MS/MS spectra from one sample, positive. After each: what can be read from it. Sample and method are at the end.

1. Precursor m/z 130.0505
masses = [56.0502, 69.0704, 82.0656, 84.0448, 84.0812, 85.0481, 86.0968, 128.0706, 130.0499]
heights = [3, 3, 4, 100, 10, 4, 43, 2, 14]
ann = ["", "", "", "C4H6NO+", "", "", "", "", "C5H8NO3+ precursor"]
ID: [M+H]+ of C5H7NO3; probably Pyroglutamic acid, O=C1CCC(C(=O)O)N1 or a near isomer. Likely class: Carboxylic acids and derivatives. Elutes at 368 s.
Candidates for C5H7NO3 [M+H]+, with the chance of each: 0.44 Pyroglutamic acid, O=C1CCC(C(=O)O)N1; 0.03 4-hydroxy-2,3-dihydro-1H-pyrrole-2-carboxylic acid, O=C(O)C1CC(O)=CN1; 0.53 none of these

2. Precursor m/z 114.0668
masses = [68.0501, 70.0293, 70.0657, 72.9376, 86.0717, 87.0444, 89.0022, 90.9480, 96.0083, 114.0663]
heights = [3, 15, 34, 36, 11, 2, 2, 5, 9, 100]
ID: Ion formula probably C4H8N3O+. Elutes at 369 s.

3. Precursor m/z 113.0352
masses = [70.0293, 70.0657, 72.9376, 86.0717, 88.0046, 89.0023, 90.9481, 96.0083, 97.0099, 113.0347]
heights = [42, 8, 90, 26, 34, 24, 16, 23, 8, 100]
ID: The ion is C4H5N2O2+. Some main peaks are unassigned, so the spectrum may be mixed. Elutes at 369 s.

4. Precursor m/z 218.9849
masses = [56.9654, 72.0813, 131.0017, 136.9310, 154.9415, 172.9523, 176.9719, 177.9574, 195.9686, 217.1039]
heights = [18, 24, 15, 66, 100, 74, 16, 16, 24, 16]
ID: Reads as inorganic or metal-containing ion. This scan alone may not settle the call. Elutes at 369 s.

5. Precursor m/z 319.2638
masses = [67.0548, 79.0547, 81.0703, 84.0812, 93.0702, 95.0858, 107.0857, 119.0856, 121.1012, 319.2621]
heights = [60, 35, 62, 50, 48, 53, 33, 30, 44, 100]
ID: Small ions: 121.1012 C9H13+, 119.0856 C9H11+, 107.0857 C8H11+, 95.0858 C7H11+, 93.0702 C7H9+, 84.0812 C5H10N+, 81.0703 C6H9+, 79.0547 C6H7+, 67.0548 C5H7+. Possible markers: 84.0812 (lysine or pipecolate immonium). No confident formula. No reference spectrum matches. Elutes at 369 s.

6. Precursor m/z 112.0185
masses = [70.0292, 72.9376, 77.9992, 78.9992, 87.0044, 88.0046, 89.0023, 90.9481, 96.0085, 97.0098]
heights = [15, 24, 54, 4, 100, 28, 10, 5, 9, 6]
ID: No confident formula. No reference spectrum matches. Elutes at 370 s.

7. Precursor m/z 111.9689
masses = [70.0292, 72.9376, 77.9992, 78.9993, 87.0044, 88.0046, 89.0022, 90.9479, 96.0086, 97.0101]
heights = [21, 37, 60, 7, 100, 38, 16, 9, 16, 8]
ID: No confident formula. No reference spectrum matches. Elutes at 370 s.

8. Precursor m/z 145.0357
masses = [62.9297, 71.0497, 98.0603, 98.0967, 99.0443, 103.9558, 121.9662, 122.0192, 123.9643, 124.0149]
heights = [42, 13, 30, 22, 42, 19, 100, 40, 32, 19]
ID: Reads as inorganic or metal-containing ion. This scan alone may not settle the call. Elutes at 370 s.

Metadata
Organism: Mus musculus
MS platform: Q Exactive Plus
Time: 10 days of treatment
Material: large intestine tissue
Treatment: carnitine
Intestine segment position: B
Health: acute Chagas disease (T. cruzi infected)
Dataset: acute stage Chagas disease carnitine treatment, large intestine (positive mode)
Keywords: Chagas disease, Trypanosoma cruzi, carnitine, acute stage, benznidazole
